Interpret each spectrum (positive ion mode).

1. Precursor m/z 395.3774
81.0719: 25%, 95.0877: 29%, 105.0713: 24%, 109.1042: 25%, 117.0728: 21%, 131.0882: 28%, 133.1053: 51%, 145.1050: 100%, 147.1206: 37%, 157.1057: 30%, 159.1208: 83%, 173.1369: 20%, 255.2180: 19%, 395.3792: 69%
By mass alone: 81.0719 C6H9+. Formula: undetermined. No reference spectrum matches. tR 467 s.

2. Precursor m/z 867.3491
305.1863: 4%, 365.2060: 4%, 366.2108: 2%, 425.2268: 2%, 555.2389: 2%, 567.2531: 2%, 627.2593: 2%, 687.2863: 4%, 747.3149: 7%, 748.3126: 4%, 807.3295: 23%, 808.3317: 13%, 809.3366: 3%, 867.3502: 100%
Precursor loses C2H4O2 to 807.3295, C6H12O6 to 687.2863. Formula: undetermined. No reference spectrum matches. tR 353 s.

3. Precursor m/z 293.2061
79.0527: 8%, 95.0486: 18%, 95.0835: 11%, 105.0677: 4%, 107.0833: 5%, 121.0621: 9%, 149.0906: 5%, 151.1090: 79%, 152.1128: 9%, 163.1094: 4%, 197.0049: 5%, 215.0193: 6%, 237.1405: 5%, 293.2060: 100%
Best ion formula, uncertain: C16H30NaO3+. A better scan would help confirm this. Confidence 0.65. tR 377 s.
Assigned peaks: m/z 293.2060 precursor; m/z 163.1094 C9H16NaO+; m/z 151.1090 C8H16NaO+; m/z 121.0621 C6H10NaO+

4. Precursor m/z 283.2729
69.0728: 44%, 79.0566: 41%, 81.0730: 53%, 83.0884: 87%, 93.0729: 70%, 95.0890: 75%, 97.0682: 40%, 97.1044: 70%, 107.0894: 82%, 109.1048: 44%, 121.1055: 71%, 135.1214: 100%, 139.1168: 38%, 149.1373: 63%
Formula: undetermined. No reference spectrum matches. tR 427 s.

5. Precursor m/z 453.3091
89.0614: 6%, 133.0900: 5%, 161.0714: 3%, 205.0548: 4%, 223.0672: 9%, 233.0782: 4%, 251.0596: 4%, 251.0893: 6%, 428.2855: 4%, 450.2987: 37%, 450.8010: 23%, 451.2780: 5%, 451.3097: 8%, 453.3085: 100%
By mass alone: 89.0614 C4H9O2+. Formula: undetermined. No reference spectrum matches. tR 437 s.

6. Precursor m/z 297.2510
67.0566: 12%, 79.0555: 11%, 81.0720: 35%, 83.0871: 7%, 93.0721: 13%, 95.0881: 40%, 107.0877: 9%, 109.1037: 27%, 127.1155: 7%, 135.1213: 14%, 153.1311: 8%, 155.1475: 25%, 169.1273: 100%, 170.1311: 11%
By mass alone: 83.0871 C6H11+, 81.0720 C6H9+, 79.0555 C6H7+. Formula: undetermined. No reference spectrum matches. tR 422 s.

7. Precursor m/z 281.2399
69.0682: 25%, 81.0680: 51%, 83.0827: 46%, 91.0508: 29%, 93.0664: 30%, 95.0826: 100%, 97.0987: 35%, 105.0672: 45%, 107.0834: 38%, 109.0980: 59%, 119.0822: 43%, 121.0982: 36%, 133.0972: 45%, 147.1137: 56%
By mass alone: 69.0682 C5H9+. Formula: undetermined. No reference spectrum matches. tR 409 s.

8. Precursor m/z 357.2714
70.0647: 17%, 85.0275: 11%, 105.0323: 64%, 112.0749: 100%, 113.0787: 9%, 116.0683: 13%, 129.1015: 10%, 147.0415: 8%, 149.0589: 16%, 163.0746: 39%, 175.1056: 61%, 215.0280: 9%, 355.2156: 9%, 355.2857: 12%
By mass alone: 70.0647 C4H8N+. Formula: undetermined. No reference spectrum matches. tR 344 s.

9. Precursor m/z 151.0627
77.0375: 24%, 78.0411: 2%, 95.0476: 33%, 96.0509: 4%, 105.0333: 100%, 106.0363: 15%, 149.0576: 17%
C6H7N4O+; most likely C6H6N4O as [M+H]+. No structure assigned. A better scan would help confirm this. Confidence 0.81. tR 363 s.

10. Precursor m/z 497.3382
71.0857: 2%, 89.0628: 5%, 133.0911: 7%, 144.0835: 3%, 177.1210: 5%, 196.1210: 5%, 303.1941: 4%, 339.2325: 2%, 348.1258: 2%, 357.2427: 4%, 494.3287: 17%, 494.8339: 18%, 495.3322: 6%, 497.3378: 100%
By mass alone: 71.0857 C5H11+. Formula: undetermined. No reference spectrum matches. tR 434 s.

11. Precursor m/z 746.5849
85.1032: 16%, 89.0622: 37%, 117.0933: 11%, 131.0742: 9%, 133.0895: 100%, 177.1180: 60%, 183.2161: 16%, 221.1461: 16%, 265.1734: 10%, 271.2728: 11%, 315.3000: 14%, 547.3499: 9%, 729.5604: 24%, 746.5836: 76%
Precursor loses NH3 to 729.5604. By mass alone: 85.1032 C6H13+. Formula: undetermined. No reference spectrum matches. tR 437 s.

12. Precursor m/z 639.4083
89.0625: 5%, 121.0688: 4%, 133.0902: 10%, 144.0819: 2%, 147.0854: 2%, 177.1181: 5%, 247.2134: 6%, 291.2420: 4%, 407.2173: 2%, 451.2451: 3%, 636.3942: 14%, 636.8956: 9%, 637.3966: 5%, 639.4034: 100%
Best ion formula, uncertain: C33H60NaO10+. A better scan would help confirm this. tR 419 s.

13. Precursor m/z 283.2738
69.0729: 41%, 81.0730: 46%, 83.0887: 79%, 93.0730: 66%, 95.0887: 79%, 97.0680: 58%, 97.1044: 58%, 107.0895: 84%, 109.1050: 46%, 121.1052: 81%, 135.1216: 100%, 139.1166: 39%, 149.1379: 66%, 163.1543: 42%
Formula: undetermined. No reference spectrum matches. tR 430 s.

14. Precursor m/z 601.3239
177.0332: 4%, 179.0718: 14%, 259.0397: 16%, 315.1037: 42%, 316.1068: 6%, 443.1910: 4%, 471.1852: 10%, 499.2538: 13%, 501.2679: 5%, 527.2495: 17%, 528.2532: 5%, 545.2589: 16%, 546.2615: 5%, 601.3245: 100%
Precursor loses C4H8 to 545.2589. Formula candidates: C30H49O12+ 0.33. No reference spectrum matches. tR 493 s.

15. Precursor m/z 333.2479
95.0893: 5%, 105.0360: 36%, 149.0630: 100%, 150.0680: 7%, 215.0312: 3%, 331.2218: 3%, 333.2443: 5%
Formula candidates: C18H37O3S+ 0.60. If right, neutral C18H36O3S, [M+H]+. If C18H37O3S+: fragment formulas: 149.0630 C6H13O2S+, 105.0360 C4H9OS+. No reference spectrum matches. tR 481 s.

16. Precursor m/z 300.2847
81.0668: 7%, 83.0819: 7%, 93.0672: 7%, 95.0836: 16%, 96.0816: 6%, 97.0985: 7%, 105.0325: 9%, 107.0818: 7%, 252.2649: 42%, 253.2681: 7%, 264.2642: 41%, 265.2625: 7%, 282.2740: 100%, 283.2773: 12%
Precursor loses H2O to 282.2740, 2 H2O to 264.2642. By mass alone: 96.0816 C6H10N+. Formula: undetermined. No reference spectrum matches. tR 378 s.

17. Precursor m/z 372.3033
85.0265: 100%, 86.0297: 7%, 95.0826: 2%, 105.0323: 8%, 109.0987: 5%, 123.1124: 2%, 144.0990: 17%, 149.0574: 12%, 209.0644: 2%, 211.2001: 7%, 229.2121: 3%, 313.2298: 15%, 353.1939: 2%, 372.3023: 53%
Precursor loses C3H9N to 313.2298. Formula candidates: C23H38N3O+ 0.12. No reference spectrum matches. tR 385 s.

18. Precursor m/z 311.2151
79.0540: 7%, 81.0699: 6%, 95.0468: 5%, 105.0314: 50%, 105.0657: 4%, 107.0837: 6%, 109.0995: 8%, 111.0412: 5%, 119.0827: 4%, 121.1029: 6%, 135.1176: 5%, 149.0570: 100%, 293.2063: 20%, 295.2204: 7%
Precursor loses H2O to 293.2063. By mass alone: 121.1029 C9H13+. Formula: undetermined. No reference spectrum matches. tR 380 s.

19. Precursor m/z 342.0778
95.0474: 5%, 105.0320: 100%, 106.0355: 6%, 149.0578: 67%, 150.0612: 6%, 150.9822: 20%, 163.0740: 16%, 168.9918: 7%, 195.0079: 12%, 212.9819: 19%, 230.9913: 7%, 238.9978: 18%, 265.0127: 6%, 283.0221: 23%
Reads as calcium adduct ion (CaC17H19N2OCl+). Confidence 0.55. tR 361 s.

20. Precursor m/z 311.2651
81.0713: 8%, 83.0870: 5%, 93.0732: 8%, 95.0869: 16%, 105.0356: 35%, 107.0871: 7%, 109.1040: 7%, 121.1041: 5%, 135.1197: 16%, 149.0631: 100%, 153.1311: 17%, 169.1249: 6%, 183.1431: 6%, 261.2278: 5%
By mass alone: 107.0871 C8H11+, 95.0869 C7H11+, 81.0713 C6H9+. Formula: undetermined. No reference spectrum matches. tR 482 s.

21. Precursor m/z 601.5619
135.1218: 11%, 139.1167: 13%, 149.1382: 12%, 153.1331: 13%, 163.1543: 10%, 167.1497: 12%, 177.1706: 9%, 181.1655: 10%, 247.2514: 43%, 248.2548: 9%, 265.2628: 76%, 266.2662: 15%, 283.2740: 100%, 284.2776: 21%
By mass alone: 163.1543 C6H19N4O+, 149.1382 C5H17N4O+. Formula: undetermined. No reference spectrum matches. tR 430 s.

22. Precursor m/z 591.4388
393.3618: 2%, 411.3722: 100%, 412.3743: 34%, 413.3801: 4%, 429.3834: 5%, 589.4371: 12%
Precursor loses C6H12O6 to 411.3722. Formula candidates: C34H59N2O6+ 0.09. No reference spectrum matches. tR 481 s.

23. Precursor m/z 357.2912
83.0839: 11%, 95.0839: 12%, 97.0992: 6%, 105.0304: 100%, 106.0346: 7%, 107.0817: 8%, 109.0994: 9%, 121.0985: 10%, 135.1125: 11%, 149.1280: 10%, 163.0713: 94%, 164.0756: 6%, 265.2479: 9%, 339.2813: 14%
Precursor loses H2O to 339.2813. By mass alone: 83.0839 C6H11+. Formula: undetermined. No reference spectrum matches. tR 398 s.

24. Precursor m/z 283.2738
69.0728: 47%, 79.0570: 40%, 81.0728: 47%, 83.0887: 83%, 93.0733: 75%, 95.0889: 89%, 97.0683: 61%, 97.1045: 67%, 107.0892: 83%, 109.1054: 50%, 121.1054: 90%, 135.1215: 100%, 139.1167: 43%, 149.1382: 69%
Formula: undetermined. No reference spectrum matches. tR 432 s.

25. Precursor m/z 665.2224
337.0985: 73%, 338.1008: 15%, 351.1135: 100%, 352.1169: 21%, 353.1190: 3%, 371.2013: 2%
Formula candidates: C35H37O13+ 0.13. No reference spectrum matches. tR 382 s.

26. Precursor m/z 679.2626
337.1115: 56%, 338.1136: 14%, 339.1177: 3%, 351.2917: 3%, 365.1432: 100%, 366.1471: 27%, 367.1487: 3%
Formula candidates: C33H43O15+ 0.38. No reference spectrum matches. tR 506 s.

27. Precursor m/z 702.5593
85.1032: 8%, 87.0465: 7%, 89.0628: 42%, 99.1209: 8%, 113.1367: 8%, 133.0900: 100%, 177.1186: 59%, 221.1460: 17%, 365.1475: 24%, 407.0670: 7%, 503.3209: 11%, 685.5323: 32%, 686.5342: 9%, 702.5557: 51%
Precursor loses NH3 to 685.5323. By mass alone: 85.1032 C6H13+. Formula: undetermined. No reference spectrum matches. tR 435 s.

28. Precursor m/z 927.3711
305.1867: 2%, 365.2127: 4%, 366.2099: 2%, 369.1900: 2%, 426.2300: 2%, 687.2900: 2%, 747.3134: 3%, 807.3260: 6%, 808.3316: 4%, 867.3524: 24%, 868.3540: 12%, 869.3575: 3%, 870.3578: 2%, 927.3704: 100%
Precursor loses C2H4O2 to 867.3524, C6H12O6 to 747.3134. Formula: undetermined. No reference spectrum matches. tR 353 s.

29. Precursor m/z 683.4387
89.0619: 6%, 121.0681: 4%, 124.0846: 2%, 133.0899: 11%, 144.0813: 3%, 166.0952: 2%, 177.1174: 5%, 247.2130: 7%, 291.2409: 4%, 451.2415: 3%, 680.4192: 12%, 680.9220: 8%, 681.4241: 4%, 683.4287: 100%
Best ion formula, uncertain: C35H64NaO11+. A better scan would help confirm this. tR 418 s.

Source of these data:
Species: Homo sapiens
MS platform: maXis
Preparation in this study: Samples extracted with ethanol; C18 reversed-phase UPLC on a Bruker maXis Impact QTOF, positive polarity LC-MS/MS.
Material: feces
Clinical group: healthy late preterm infant
Method: C18 RP-UPLC maXis Impact positive mode
Accession: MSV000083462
